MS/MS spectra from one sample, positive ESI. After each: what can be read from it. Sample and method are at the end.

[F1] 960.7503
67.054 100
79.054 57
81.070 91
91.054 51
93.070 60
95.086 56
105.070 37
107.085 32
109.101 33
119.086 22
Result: Low-mass fragments fit 119.086 C9H11+, 109.101 C8H13+, 107.085 C8H11+, 105.070 C8H9+, 95.086 C7H11+, 93.070 C7H9+, 91.054 C7H7+, 81.070 C6H9+, 79.054 C6H7+, 67.054 C5H7+. Possible markers: 91.054 (benzyl or tropylium). RT 4.6 min.

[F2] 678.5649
55.055 50 C4H7+
67.054 90 C5H7+
69.070 80 C5H9+
70.065 44 C4H8N+
81.070 100 C6H9+
83.085 41 C6H11+
93.070 40 C7H9+
95.086 87 C7H11+
168.175 49 C11H22N+
678.563 79 C41H76NO6+ precursor
Result: Ion formula probably C41H76NO6+. Estimated probability 0.86. RT 5.1 min.

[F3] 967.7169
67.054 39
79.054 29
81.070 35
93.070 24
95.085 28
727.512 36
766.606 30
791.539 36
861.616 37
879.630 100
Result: Low-mass fragments fit 95.085 C7H11+, 93.070 C7H9+, 81.070 C6H9+, 79.054 C6H7+, 67.054 C5H7+. RT 4.9 min.

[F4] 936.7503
67.054 100 C5H7+
79.054 62 C6H7+
81.070 91 C6H9+
91.054 53 C7H7+
93.070 69 C7H9+
95.086 59 C7H11+
105.070 37 C8H9+
107.086 35 C8H11+
109.101 38 C8H13+
119.086 32 C9H11+
Result: Ion formula probably C55H102NO10+. Estimated probability 0.56. RT 4.9 min.

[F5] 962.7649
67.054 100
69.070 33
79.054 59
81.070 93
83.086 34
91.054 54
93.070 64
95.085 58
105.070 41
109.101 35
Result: Low-mass fragments fit 109.101 C8H13+, 105.070 C8H9+, 95.085 C7H11+, 93.070 C7H9+, 91.054 C7H7+, 83.086 C6H11+, 81.070 C6H9+, 79.054 C6H7+, 69.070 C5H9+, 67.054 C5H7+. Possible markers: 91.054 (benzyl or tropylium). RT 4.9 min.

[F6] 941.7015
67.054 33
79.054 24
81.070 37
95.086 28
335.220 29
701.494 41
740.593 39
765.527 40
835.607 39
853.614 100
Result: Low-mass fragments fit 95.086 C7H11+, 81.070 C6H9+, 79.054 C6H7+, 67.054 C5H7+. RT 4.8 min.

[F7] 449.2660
55.055 13 C4H7+
67.054 27 C5H7+
81.070 28 C6H9+
95.086 25 C7H11+
98.984 19 H4O4P+
113.000 100 CH6O4P+
155.010 15 C3H8O5P+
169.026 99 C4H10O5P+
183.042 18 C5H12O5P+
337.273 50 C21H37O3+
Result: [M+H]+ of C22H41O7P; a weak lead is CCCCCC=CCC=CCCCCCCCC(=O)OCC(O)COP(=O)(O)OC or something close to it. Estimated probability 0.53. RT 4.7 min.
Possible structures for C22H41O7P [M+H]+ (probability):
  CCCCCC=CCC=CCCCCCCCC(=O)OCC(O)COP(=O)(O)OC, p=53%
  CCCCCC=CCC=CCCCCCCCC(=O)OC(CO)COP(=O)(O)OC (in silico), p=4%
  other, p=43%

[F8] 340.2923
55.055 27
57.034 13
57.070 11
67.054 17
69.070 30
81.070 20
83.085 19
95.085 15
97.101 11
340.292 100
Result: Low-mass fragments fit 97.101 C7H13+, 95.085 C7H11+, 83.085 C6H11+, 81.070 C6H9+, 69.070 C5H9+, 67.054 C5H7+, 57.070 C4H9+, 57.034 C3H5O+, 55.055 C4H7+. RT 4.8 min.

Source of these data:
Source: Mus musculus
Mass spectrometer: Q Exactive
Sample metadata: treatment: uninfected control; health: healthy; material: small intestine tissue; distance from anus: 10 cm; setting: ileum; method: C8 reverse phase, positive mode, Q Exactive ddMS2; time: 12 days post infection
Study: Mice GIMap Small-Intestine Positive
